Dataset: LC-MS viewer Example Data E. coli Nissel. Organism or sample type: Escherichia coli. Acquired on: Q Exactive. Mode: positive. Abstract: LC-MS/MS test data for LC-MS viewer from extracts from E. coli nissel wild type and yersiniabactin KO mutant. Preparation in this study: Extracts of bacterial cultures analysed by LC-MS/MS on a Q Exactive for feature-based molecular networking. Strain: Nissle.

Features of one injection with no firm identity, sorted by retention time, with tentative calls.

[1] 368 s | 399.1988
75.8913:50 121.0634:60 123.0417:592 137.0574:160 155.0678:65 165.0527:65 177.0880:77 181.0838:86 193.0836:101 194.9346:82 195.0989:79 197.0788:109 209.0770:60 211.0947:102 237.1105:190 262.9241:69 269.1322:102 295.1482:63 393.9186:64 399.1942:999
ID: No confident match or formula.

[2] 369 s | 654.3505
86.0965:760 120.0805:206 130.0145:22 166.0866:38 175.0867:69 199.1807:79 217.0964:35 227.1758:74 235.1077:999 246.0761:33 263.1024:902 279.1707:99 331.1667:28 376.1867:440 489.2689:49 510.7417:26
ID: Small ions: 120.0805 C8H10N+, 86.0965 C5H12N+.

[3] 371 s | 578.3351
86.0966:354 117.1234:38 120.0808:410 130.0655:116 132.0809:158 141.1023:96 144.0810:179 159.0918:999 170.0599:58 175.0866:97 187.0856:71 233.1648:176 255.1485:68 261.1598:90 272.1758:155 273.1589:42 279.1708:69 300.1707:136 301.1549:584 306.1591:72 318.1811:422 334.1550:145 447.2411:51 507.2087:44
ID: Small ions: 159.0918 C10H11N2+, 120.0808 C8H10N+, 86.0966 C5H12N+.

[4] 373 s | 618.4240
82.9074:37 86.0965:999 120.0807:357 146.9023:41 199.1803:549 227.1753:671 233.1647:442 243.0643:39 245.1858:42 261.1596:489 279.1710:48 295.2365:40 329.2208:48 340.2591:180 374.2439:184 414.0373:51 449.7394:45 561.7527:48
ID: Main product ions: 227.1753 C12H23N2O2+, 199.1803 C11H23N2O+, 86.0965 C5H12N+. [M+H]+ of C33H55N5O6; a weak lead is CC(C)CC(N)C(=O)NC(Cc1ccccc1)C(=O)NC(CC(C)C)C(=O)NC(CC(C)C)C(=O)NC(CC(C)C)C(=O)O or something close to it. Estimated probability 0.51.

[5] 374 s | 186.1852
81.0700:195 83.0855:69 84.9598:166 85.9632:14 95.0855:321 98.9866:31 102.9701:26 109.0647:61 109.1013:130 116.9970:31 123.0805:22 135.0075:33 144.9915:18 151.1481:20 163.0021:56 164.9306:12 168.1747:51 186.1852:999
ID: Precursor loses H2O to 168.1747. Tentative composition C11H24NO+. The call may need more than this one scan. Estimated probability 0.83.
Structure candidates for C11H23NO [M+H]+, most likely first: 0.13 11-aminoundecan-2-one, CC(=O)CCCCCCCCCN; 0.87 other

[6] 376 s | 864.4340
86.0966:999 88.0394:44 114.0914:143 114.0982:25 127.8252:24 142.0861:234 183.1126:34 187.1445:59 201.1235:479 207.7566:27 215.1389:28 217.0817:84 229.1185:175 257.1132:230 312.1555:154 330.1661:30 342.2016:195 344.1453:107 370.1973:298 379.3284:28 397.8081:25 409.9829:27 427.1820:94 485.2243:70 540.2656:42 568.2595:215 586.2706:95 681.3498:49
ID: Likely formula C40H61N7O14 ([M+H]+, ion C40H62N7O14+). Estimated probability 0.79.

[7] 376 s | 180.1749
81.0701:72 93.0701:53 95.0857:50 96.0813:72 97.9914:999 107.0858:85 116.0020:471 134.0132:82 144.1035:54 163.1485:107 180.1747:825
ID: Precursor loses NH3 to 163.1485. Composition C12H22N+; not identified further. May be an in-source fragment. Much of the strong signal is not assigned to this ion.

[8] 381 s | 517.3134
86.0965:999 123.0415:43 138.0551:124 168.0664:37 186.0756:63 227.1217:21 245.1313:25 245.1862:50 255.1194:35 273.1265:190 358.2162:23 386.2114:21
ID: Small ions: 138.0551 C7H8NO2+, 86.0965 C5H12N+.

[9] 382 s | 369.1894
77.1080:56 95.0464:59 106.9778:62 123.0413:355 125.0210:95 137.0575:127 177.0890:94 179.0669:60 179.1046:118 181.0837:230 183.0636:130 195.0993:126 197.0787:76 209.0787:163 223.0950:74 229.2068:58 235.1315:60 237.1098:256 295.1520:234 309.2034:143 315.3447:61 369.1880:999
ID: Likely formula C17H30O7 ([M+Na]+, ion C17H30NaO7+). Estimated probability 0.77.

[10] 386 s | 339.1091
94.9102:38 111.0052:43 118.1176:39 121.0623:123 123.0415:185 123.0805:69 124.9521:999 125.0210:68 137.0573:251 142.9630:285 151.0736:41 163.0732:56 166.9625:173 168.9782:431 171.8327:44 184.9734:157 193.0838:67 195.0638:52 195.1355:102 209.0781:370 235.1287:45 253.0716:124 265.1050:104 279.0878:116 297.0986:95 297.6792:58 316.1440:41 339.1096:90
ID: Precursor loses C2H4O2 to 279.0878. Small ions: 123.0805 C8H11O+.

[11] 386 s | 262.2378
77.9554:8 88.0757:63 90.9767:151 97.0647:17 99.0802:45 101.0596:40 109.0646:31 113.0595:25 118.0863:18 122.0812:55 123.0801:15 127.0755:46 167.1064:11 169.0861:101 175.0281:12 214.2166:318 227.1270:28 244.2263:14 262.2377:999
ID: Tentative composition C14H32NO3+. Estimated probability 0.69.
Structure candidates for C14H32NO3 [M]+, most likely first: 0.14 CCCCCCCCCC[N+](O)(CCO)CCO (in silico); 0.86 other

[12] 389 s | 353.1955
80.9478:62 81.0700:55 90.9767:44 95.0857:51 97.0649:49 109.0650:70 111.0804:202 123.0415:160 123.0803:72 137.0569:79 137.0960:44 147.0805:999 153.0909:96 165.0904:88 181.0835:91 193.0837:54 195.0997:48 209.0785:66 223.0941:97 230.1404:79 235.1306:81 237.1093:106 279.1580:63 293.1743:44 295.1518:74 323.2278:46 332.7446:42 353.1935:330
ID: Tentative composition C19H29O6+. This ion alone may not settle the call. Estimated probability 0.82.

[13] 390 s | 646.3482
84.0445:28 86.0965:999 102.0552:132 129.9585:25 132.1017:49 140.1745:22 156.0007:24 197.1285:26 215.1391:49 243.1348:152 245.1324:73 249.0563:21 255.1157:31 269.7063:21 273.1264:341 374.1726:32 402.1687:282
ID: Small ions: 102.0552 C4H8NO2+, 86.0965 C5H12N+.

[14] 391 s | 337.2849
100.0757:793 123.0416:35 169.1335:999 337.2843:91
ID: Tentative composition C20H37N2O2+. Estimated probability 0.68.

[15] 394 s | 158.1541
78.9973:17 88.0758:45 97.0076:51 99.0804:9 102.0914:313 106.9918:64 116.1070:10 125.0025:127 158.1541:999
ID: Precursor loses C4H8 to 102.0914. Main product ions: 102.0914 C5H12NO+, 88.0758 C4H10NO+. Likely formula C9H19NO ([M+H]+, ion C9H20NO+). Estimated probability 0.82.

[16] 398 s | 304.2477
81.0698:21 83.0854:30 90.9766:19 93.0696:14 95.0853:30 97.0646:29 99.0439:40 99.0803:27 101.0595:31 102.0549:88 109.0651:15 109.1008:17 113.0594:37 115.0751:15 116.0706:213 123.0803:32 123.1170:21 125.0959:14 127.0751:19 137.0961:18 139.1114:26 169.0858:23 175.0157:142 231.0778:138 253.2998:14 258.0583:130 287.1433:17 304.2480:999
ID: Small ions: 116.0706 C5H10NO2+, 102.0549 C4H8NO2+, 99.0439 C5H7O2+.

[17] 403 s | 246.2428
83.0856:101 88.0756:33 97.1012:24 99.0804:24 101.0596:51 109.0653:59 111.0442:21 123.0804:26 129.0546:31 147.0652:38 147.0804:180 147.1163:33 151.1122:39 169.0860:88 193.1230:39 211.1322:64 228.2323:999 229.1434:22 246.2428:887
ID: Precursor loses H2O to 228.2323. Likely formula C14H31NO2 ([M+H]+, ion C14H32NO2+). Estimated probability 0.86.
Structure candidates for C14H28O2 [M+NH4]+, most likely first: 0.10 Myristic acid, CCCCCCCCCCCCCC(=O)O; 0.90 other

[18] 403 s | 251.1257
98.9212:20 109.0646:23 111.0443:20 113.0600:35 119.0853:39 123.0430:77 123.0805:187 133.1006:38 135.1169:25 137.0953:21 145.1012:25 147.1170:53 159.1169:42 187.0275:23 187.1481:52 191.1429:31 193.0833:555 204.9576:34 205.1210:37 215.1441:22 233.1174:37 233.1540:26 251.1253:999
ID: Likely formula C12H20O4 ([M+Na]+, ion C12H20NaO4+). Estimated probability 0.70.

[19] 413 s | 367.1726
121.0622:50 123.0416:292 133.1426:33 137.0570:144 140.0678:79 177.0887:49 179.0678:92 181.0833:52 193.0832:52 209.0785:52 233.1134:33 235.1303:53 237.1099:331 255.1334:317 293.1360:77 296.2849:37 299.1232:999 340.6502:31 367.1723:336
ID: Tentative composition C17H28NaO7+. The call may need more than this one scan.
